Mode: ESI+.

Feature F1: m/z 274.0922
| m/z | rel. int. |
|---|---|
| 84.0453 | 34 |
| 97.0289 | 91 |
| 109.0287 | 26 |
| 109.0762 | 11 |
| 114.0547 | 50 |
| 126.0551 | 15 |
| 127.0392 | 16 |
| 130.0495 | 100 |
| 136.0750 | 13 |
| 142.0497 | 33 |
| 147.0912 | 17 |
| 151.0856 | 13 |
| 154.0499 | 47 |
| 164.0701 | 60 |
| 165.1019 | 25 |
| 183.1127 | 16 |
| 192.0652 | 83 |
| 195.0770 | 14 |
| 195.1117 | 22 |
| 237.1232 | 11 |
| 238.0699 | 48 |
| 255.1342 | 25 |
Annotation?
Likely formula C11H15NO7 ([M+H]+, ion C11H16NO7+). Likely class: Carboxylic acids and derivatives. Estimated probability 0.72. Retention 0.3 min.
Candidates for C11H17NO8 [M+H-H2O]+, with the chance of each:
O=C(O)C1CCC(=O)N1CC1(O)OCC(O)C(O)C1O, p=8%
N-Fructosyl pyroglutamate, O=C(O)C1CCC(=O)N1CC1(O)OC(CO)C(O)C1O, p=7%
none of these, p=85%
Peak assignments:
238.0699: C11H12NO5+ (2 H2O lost)
192.0652: C10H10NO3+ (CH6O4 lost)
164.0701: C9H10NO2+
154.0499: C7H8NO3+
142.0497: C6H8NO3+
136.0750: C8H10NO+
130.0495: C5H8NO3+
127.0392: C6H7O3+
126.0551: C6H8NO2+
114.0547: C5H8NO2+
109.0287: C6H5O2+
97.0289: C5H5O2+
84.0453: C4H6NO+

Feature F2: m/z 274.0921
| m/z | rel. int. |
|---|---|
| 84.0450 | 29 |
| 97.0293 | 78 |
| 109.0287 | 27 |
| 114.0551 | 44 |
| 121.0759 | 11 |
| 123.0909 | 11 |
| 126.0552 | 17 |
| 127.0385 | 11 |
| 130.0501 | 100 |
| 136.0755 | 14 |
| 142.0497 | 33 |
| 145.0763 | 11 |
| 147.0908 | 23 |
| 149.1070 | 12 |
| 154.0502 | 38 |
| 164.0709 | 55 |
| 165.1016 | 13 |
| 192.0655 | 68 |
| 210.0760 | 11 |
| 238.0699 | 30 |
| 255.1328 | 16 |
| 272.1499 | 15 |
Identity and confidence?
Likely formula C11H15NO7 ([M+H]+, ion C11H16NO7+). Likely class: Carboxylic acids and derivatives. Estimated probability 0.72. Retention 0.3 min.
Candidates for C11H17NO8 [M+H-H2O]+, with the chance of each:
O=C(O)C1CCC(=O)N1CC1(O)OCC(O)C(O)C1O, p=8%
N-Fructosyl pyroglutamate, O=C(O)C1CCC(=O)N1CC1(O)OC(CO)C(O)C1O, p=7%
none of these, p=85%
Peak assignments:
238.0699: C11H12NO5+ (2 H2O lost)
210.0760: C10H12NO4+ (CH2O2 + H2O lost)
192.0655: C10H10NO3+ (CH6O4 lost)
164.0709: C9H10NO2+
154.0502: C7H8NO3+
142.0497: C6H8NO3+
136.0755: C8H10NO+
130.0501: C5H8NO3+
127.0385: C6H7O3+
126.0552: C6H8NO2+
114.0551: C5H8NO2+
109.0287: C6H5O2+
97.0293: C5H5O2+
84.0450: C4H6NO+

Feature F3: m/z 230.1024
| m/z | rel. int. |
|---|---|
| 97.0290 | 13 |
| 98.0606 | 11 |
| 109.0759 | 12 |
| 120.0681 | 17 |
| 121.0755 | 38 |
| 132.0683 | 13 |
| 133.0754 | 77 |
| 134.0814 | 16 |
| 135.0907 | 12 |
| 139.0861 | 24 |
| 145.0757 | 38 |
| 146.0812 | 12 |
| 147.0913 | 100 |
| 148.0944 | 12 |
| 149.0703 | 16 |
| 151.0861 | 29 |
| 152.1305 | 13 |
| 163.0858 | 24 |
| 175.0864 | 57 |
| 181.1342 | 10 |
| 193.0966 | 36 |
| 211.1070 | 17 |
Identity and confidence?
Best ion formula, uncertain: C10H16NO5+. The call may need more than this one scan. Much of the strong signal is not assigned to this ion. Retention 0.4 min.

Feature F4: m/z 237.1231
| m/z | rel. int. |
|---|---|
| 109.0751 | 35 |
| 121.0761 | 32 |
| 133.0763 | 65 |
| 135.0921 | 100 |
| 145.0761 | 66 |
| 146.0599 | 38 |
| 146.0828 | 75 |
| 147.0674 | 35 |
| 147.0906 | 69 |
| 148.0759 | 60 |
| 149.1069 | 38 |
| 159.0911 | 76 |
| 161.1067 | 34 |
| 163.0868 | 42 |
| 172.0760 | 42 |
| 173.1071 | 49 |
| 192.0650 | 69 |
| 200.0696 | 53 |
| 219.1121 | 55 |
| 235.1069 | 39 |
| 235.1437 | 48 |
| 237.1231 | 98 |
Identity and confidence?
Likely formula C12H16N2O3 ([M+H]+, ion C12H17N2O3+). Estimated probability 0.76. Retention 0.5 min.
Peak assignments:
237.1231: C12H17N2O3+ precursor
219.1121: C12H15N2O2+ (H2O lost)
192.0650: C10H10NO3+ (C2H7N lost)
173.1071: C11H13N2+ (CH2O2 + H2O lost)
172.0760: C11H10NO+ (CH7NO2 lost)
163.0868: C9H11N2O+ (C3H6O2 lost)
161.1067: C10H13N2+ (C2H4O3 lost)
159.0911: C10H11N2+ (C2H6O3 lost)
149.1069: C9H13N2+ (C3H4O3 lost)
148.0759: C9H10NO+ (C3H7NO2 lost)
146.0599: C9H8NO+ (C3H9NO2 lost)
145.0761: C9H9N2+ (C3H8O3 lost)
133.0763: C8H9N2+
121.0761: C7H9N2+
109.0751: C6H9N2+

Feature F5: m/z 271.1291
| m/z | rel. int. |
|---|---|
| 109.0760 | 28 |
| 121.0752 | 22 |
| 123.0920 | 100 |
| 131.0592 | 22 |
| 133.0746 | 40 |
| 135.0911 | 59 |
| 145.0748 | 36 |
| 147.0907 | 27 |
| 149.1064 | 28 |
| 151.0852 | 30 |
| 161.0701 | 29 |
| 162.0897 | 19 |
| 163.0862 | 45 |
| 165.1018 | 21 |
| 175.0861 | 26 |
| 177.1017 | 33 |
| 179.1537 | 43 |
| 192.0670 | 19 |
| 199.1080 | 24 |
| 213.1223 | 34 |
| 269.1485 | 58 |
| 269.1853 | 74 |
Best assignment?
Best ion formula, uncertain: C12H19N2O5+. This scan alone may not settle the call. Estimated probability 0.70. Retention 0.6 min.
Peak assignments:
213.1223: C10H17N2O3+ (C2H2O2 lost)
199.1080: C9H15N2O3+ (C3H4O2 lost)
192.0670: C10H10NO3+ (C2H9NO2 lost)
177.1017: C10H13N2O+ (C2H6O4 lost)
175.0861: C10H11N2O+ (C2H8O4 lost)
165.1018: C9H13N2O+
163.0862: C9H11N2O+
162.0897: C10H12NO+
161.0701: C9H9N2O+
151.0852: C8H11N2O+
149.1064: C9H13N2+
145.0748: C9H9N2+
133.0746: C8H9N2+
131.0592: C8H7N2+
123.0920: C7H11N2+
121.0752: C7H9N2+
109.0760: C6H9N2+

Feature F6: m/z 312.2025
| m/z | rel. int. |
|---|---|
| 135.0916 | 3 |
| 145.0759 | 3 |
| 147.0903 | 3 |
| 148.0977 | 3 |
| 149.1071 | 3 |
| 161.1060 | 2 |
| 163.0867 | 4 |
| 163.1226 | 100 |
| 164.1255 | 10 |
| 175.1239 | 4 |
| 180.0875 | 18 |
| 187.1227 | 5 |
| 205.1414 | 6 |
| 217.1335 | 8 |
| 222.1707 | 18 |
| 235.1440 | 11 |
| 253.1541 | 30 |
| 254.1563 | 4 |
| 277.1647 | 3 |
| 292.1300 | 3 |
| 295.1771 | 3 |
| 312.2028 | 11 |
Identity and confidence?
No confident formula. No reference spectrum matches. Retention 0.6 min.

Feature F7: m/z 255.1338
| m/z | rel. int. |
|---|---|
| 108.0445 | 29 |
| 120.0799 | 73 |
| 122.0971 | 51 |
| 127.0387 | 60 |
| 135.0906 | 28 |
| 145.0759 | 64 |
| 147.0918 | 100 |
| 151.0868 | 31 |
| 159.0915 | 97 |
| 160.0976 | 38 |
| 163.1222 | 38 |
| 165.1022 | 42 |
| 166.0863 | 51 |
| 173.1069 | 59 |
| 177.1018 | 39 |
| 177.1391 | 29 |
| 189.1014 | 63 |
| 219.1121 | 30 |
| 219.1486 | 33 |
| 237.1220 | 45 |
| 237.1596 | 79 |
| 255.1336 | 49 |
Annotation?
Likely formula C12H18N2O4 ([M+H]+, ion C12H19N2O4+). This scan alone may not settle the call. Estimated probability 0.90. Retention 0.7 min.
Peak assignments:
255.1336: C12H19N2O4+ precursor
237.1220: C12H17N2O3+ (H2O lost)
219.1121: C12H15N2O2+ (2 H2O lost)
189.1014: C11H13N2O+ (CH6O3 lost)
177.1391: C11H17N2+ (CH2O4 lost)
177.1018: C10H13N2O+ (C2H6O3 lost)
173.1069: C11H13N2+ (CH6O4 lost)
166.0863: C9H12NO2+ (C3H7NO2 lost)
165.1022: C9H13N2O+ (C3H6O3 lost)
163.1222: C10H15N2+ (C2H4O4 lost)
159.0915: C10H11N2+ (C2H8O4 lost)
151.0868: C8H11N2O+
145.0759: C9H9N2+
127.0387: C6H7O3+
122.0971: C8H12N+
120.0799: C8H10N+
108.0445: C6H6NO+

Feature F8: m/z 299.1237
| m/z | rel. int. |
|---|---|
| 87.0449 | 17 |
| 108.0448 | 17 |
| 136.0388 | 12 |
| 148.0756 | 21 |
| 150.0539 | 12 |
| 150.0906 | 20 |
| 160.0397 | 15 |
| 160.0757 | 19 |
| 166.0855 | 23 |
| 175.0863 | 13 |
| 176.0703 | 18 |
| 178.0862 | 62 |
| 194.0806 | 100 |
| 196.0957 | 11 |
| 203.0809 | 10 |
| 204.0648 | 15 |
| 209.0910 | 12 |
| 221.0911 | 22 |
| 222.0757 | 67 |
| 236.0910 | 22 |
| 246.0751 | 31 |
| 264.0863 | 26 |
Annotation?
Best ion formula, uncertain: C13H19N2O6+. Estimated probability 0.81. Retention 0.7 min.
Peak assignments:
264.0863: C13H14NO5+ (H2O + NH3 lost)
246.0751: C13H12NO4+ (2 H2O + NH3 lost)
236.0910: C12H14NO4+ (CH5NO2 lost)
222.0757: C11H12NO4+ (C2H7NO2 lost)
221.0911: C11H13N2O3+ (C2H6O3 lost)
209.0910: C10H13N2O3+ (C3H6O3 lost)
204.0648: C11H10NO3+ (C2H9NO3 lost)
203.0809: C11H11N2O2+ (C2H8O4 lost)
196.0957: C10H14NO3+
194.0806: C10H12NO3+
178.0862: C10H12NO2+
176.0703: C10H10NO2+
175.0863: C10H11N2O+
166.0855: C9H12NO2+
160.0757: C10H10NO+
160.0397: C9H6NO2+
150.0906: C9H12NO+
150.0539: C8H8NO2+
148.0756: C9H10NO+
136.0388: C7H6NO2+
108.0448: C6H6NO+
87.0449: C4H7O2+

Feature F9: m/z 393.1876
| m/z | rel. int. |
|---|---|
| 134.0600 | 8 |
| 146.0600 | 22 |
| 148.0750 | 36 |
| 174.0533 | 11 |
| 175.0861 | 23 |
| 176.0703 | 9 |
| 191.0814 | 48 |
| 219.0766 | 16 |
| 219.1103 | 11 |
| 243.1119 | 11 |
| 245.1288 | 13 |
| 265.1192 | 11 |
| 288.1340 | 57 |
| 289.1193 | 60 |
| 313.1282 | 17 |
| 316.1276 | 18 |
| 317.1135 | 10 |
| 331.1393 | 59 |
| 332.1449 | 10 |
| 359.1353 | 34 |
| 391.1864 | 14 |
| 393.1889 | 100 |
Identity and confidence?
No confident formula. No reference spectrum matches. Retention 0.7 min.

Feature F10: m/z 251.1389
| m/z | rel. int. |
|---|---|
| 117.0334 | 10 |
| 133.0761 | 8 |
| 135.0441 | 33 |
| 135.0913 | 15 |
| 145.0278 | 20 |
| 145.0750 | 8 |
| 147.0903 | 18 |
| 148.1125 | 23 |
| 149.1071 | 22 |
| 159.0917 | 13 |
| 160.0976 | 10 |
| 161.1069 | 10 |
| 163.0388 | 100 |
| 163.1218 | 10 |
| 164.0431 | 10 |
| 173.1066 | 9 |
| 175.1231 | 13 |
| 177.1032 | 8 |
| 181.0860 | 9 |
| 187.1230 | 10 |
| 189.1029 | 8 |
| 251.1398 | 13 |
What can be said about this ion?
Likely Caffeoyl putrescin, NCCCCNC(=O)C=Cc1ccc(O)c(O)c1 or a close isomer (C13H18N2O3, [M+H]+). Likely class: Cinnamic acids and derivatives. Estimated probability 0.76. Retention 0.8 min.
Candidates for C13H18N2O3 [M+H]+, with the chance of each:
Caffeoyl putrescin, NCCCCNC(=O)C=Cc1ccc(O)c(O)c1, p=14%
none of these, p=86%
Peak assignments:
251.1398: C13H19N2O3+ precursor
189.1029: C11H13N2O+ (C2H6O2 lost)
187.1230: C12H15N2+ (CH2O2 + H2O lost)
181.0860: C10H13O3+ (C3H6N2 lost)
177.1032: C10H13N2O+ (C3H6O2 lost)
175.1231: C11H15N2+ (C2H4O3 lost)
173.1066: C11H13N2+ (C2H6O3 lost)
163.1218: C10H15N2+ (C3H4O3 lost)
163.0388: C9H7O3+ (C4H12N2 lost)
161.1069: C10H13N2+ (C3H6O3 lost)
160.0976: C7H14NO3+ (C6H5N lost)
159.0917: C10H11N2+ (C3H8O3 lost)
149.1071: C9H13N2+
148.1125: C10H14N+
145.0750: C9H9N2+
135.0441: C8H7O2+
133.0761: C8H9N2+
117.0334: C8H5O+

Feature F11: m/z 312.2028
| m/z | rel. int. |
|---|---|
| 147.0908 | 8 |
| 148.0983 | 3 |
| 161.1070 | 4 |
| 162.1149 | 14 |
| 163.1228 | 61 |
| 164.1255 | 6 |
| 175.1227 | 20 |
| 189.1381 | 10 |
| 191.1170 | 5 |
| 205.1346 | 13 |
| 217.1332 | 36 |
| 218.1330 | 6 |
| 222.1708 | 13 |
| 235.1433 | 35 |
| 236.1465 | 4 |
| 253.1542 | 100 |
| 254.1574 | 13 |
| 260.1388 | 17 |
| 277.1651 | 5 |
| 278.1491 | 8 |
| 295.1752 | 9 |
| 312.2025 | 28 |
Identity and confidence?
Best ion formula, uncertain: C14H26N5O3+. Estimated probability 0.59. Retention 0.8 min.
Peak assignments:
312.2025: C14H26N5O3+ precursor
295.1752: C14H23N4O3+ (NH3 lost)
277.1651: C14H21N4O2+ (H2O + NH3 lost)
253.1542: C13H21N2O3+ (CH5N3 lost)
235.1433: C13H19N2O2+ (CH7N3O lost)
222.1708: C11H20N5+ (C3H6O3 lost)
217.1332: C13H17N2O+ (CH9N3O2 lost)
205.1346: C12H17N2O+
191.1170: C11H15N2O+
189.1381: C12H17N2+
175.1227: C11H15N2+
163.1228: C10H15N2+
161.1070: C10H13N2+

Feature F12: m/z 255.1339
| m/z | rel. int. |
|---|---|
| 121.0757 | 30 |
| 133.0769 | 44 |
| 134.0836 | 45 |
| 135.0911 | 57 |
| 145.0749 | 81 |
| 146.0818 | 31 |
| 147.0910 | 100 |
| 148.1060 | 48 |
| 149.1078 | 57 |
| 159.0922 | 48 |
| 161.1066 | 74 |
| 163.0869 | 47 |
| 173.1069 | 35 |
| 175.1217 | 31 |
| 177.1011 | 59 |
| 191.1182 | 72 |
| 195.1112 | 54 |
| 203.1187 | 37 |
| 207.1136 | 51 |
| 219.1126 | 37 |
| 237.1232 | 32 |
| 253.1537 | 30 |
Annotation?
Likely formula C12H18N2O4 ([M+H]+, ion C12H19N2O4+). Estimated probability 0.76. Retention 0.8 min.
Peak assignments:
237.1232: C12H17N2O3+ (H2O lost)
219.1126: C12H15N2O2+ (2 H2O lost)
207.1136: C11H15N2O2+ (CH4O2 lost)
195.1112: C10H15N2O2+ (C2H4O2 lost)
191.1182: C11H15N2O+ (CH2O2 + H2O lost)
177.1011: C10H13N2O+ (C2H6O3 lost)
175.1217: C11H15N2+ (CH4O4 lost)
173.1069: C11H13N2+ (CH6O4 lost)
163.0869: C9H11N2O+ (C3H8O3 lost)
161.1066: C10H13N2+ (C2H6O4 lost)
159.0922: C10H11N2+ (C2H8O4 lost)
149.1078: C9H13N2+
146.0818: C6H12NO3+
145.0749: C9H9N2+
133.0769: C8H9N2+
121.0757: C7H9N2+

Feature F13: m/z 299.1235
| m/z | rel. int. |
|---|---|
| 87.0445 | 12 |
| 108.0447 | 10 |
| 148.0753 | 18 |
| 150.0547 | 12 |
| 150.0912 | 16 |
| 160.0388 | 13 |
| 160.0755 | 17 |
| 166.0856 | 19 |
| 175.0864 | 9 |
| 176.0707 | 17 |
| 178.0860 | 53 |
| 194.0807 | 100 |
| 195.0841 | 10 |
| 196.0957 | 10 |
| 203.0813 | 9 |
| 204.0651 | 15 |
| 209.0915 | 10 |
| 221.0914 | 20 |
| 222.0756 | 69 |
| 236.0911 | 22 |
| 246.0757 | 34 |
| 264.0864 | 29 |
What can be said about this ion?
Best ion formula, uncertain: C13H19N2O6+. Estimated probability 0.81. Retention 0.8 min.
Peak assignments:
264.0864: C13H14NO5+ (H2O + NH3 lost)
246.0757: C13H12NO4+ (2 H2O + NH3 lost)
236.0911: C12H14NO4+ (CH5NO2 lost)
222.0756: C11H12NO4+ (C2H7NO2 lost)
221.0914: C11H13N2O3+ (C2H6O3 lost)
209.0915: C10H13N2O3+ (C3H6O3 lost)
204.0651: C11H10NO3+ (C2H9NO3 lost)
203.0813: C11H11N2O2+ (C2H8O4 lost)
196.0957: C10H14NO3+
194.0807: C10H12NO3+
178.0860: C10H12NO2+
176.0707: C10H10NO2+
175.0864: C10H11N2O+
166.0856: C9H12NO2+
160.0755: C10H10NO+
160.0388: C9H6NO2+
150.0912: C9H12NO+
150.0547: C8H8NO2+
148.0753: C9H10NO+
108.0447: C6H6NO+
87.0445: C4H7O2+

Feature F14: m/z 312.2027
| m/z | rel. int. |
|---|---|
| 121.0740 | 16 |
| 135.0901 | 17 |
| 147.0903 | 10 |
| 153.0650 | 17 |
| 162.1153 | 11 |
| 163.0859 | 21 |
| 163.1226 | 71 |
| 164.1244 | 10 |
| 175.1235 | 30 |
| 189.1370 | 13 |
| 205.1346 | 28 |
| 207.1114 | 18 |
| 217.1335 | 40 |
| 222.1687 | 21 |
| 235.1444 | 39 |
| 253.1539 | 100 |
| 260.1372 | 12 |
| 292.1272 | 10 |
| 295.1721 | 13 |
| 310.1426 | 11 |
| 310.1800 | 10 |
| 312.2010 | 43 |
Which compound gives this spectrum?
No confident formula. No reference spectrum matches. Retention 0.8 min.

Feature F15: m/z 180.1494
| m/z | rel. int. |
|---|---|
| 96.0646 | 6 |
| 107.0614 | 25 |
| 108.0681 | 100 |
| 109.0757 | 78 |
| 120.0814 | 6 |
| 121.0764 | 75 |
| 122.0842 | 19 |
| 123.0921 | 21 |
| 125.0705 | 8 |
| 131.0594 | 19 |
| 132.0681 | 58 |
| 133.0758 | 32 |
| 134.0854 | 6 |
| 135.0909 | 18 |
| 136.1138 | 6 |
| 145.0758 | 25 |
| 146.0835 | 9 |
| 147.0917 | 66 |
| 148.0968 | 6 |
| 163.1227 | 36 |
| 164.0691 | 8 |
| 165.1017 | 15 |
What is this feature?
Likely formula C10H17N3 ([M+H]+, ion C10H18N3+). Estimated probability 0.83. Retention 0.9 min.
Peak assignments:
163.1227: C10H15N2+ (NH3 lost)
123.0921: C7H11N2+ (C3H7N lost)
121.0764: C7H9N2+ (C3H9N lost)
120.0814: C8H10N+ (C2H8N2 lost)
109.0757: C6H9N2+ (C4H9N lost)
107.0614: C6H7N2+ (C4H11N lost)

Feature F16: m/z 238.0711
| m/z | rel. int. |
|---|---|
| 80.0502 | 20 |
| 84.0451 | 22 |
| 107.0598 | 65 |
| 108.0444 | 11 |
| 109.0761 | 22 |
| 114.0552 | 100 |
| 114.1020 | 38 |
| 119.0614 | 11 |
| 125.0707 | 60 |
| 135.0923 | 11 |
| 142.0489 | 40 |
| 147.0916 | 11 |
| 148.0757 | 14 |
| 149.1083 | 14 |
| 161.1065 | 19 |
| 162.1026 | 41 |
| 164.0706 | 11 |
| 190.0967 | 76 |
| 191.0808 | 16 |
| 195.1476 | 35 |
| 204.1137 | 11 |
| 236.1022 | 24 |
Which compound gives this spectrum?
The ion is C11H12NO5+. This scan alone may not settle the call. Much of the strong signal is not assigned to this ion. Retention 1.0 min.

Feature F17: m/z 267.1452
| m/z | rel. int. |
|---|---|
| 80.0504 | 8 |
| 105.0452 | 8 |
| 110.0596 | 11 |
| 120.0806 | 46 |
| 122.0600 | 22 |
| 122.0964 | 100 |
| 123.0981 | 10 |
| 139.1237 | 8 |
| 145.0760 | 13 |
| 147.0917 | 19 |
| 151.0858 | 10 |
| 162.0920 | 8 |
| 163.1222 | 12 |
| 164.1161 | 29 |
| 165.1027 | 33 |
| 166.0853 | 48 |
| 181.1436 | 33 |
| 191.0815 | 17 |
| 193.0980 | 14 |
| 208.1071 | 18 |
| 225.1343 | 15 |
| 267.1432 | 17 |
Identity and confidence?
Likely formula C12H18N4O3 ([M+H]+, ion C12H19N4O3+). Estimated probability 0.77. Retention 1.1 min.
Peak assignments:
267.1432: C12H19N4O3+ precursor
225.1343: C10H17N4O2+ (C2H2O lost)
208.1071: C10H14N3O2+ (C2H5NO lost)
193.0980: C10H13N2O2+ (C2H6N2O lost)
191.0815: C10H11N2O2+ (C2H8N2O lost)
181.1436: C9H17N4+ (C3H2O3 lost)
166.0853: C9H12NO2+
165.1027: C9H13N2O+
163.1222: C10H15N2+
162.0920: C10H12NO+
151.0858: C8H11N2O+
145.0760: C9H9N2+
139.1237: C8H15N2+
122.0964: C8H12N+
122.0600: C7H8NO+
120.0806: C8H10N+
110.0596: C6H8NO+
105.0452: C6H5N2+
80.0504: C5H6N+

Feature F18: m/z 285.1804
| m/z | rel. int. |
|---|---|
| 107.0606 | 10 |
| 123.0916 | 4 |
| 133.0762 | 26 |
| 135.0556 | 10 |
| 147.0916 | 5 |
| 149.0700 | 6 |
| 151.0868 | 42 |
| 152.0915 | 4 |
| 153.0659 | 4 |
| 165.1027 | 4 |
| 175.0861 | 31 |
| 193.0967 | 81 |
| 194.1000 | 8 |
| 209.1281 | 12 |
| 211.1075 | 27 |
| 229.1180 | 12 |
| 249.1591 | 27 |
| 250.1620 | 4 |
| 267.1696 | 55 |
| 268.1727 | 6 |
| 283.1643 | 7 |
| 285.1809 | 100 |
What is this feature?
Best ion formula, uncertain: C14H25N2O4+. Estimated probability 0.70. Retention 1.1 min.
Peak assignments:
285.1809: C14H25N2O4+ precursor
267.1696: C14H23N2O3+ (H2O lost)
249.1591: C14H21N2O2+ (2 H2O lost)
229.1180: C10H17N2O4+ (C4H8 lost)
211.1075: C10H15N2O3+ (C4H10O lost)
209.1281: C11H17N2O2+ (C3H8O2 lost)
165.1027: C9H13N2O+
153.0659: C7H9N2O2+
151.0868: C8H11N2O+
149.0700: C8H9N2O+
135.0556: C7H7N2O+
133.0762: C8H9N2+
123.0916: C7H11N2+
107.0606: C6H7N2+

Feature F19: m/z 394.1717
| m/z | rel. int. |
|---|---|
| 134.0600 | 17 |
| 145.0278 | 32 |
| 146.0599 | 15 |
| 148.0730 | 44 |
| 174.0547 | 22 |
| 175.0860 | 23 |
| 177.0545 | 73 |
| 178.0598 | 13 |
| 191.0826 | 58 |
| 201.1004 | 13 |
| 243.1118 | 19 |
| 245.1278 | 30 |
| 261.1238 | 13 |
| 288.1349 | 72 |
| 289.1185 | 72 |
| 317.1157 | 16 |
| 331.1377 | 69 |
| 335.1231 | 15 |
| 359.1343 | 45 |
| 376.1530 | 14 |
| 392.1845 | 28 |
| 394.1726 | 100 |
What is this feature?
Best ion formula, uncertain: C17H24N5O6+. Estimated probability 0.59. Retention 1.1 min.
Peak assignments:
394.1726: C17H24N5O6+ precursor
359.1343: C17H19N4O5+ (H2O + NH3 lost)
335.1231: C16H19N2O6+ (CH5N3 lost)
331.1377: C16H19N4O4+ (CH5NO2 lost)
317.1157: C16H17N2O5+ (CH7N3O lost)
289.1185: C15H17N2O4+
288.1349: C15H18N3O3+
261.1238: C14H17N2O3+
245.1278: C14H17N2O2+
243.1118: C14H15N2O2+
191.0826: C10H11N2O2+
177.0545: C10H9O3+
175.0860: C10H11N2O+
174.0547: C10H8NO2+
146.0599: C9H8NO+
145.0278: C9H5O2+
134.0600: C8H8NO+

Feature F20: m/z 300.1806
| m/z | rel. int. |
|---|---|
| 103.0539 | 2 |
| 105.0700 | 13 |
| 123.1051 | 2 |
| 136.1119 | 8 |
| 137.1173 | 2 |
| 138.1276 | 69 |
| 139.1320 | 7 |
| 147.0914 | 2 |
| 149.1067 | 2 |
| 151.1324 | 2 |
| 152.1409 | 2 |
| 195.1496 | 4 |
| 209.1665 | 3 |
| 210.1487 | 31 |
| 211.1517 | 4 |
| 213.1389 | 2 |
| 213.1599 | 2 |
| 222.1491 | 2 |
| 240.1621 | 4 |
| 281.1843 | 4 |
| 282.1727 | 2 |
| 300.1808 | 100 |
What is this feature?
Losses from the precursor: C6H10O5 to 138.1276. Small ions: 138.1276 C9H16N+, 136.1119 C9H14N+, 105.0700 C8H9+. No confident formula. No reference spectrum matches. Retention 1.2 min.

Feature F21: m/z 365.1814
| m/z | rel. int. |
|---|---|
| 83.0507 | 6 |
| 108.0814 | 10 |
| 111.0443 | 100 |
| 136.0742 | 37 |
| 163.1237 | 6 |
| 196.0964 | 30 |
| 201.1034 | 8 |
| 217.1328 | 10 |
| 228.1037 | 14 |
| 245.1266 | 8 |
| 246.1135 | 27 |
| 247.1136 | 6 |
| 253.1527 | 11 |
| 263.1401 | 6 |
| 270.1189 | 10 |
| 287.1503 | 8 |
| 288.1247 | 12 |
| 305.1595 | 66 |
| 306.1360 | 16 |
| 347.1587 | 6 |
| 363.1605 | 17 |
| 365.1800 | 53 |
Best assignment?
Best ion formula, uncertain: C17H25N4O5+. Estimated probability 0.56. Retention 1.3 min.
Peak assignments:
365.1800: C17H25N4O5+ precursor
306.1360: C16H20NO5+ (CH5N3 lost)
305.1595: C15H21N4O3+ (C2H4O2 lost)
288.1247: C16H18NO4+ (CH7N3O lost)
287.1503: C15H19N4O2+ (C2H6O3 lost)
263.1401: C14H19N2O3+
253.1527: C13H21N2O3+
246.1135: C14H16NO3+
245.1266: C14H17N2O2+
228.1037: C14H14NO2+
217.1328: C13H17N2O+
201.1034: C12H13N2O+
196.0964: C10H14NO3+
163.1237: C10H15N2+
111.0443: C6H7O2+
108.0814: C7H10N+

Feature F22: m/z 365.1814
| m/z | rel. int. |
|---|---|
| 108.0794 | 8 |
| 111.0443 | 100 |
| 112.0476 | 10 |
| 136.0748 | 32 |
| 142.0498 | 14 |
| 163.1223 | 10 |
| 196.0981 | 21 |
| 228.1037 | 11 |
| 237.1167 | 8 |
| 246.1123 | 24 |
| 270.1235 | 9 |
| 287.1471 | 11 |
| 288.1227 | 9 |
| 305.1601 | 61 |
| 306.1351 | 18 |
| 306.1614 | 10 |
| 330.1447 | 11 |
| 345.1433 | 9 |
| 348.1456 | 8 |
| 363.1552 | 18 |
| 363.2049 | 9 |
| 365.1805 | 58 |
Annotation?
Best ion formula, uncertain: C17H25N4O5+. Estimated probability 0.56. Retention 1.3 min.
Peak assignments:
365.1805: C17H25N4O5+ precursor
330.1447: C17H20N3O4+ (H2O + NH3 lost)
306.1351: C16H20NO5+ (CH5N3 lost)
305.1601: C15H21N4O3+ (C2H4O2 lost)
288.1227: C16H18NO4+ (CH7N3O lost)
270.1235: C15H16N3O2+ (C2H9NO3 lost)
246.1123: C14H16NO3+
237.1167: C7H17N4O5+
228.1037: C14H14NO2+
196.0981: C10H14NO3+
163.1223: C10H15N2+
142.0498: C6H8NO3+
136.0748: C8H10NO+
111.0443: C6H7O2+
108.0794: C7H10N+

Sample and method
Organism or sample type: Solanum tuberosum
Mass spectrometer: maXis
Study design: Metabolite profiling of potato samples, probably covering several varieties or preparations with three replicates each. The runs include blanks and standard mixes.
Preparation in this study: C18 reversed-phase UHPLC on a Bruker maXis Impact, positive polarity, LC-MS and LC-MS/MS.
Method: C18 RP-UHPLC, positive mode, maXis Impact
Data set: Food potato 2018
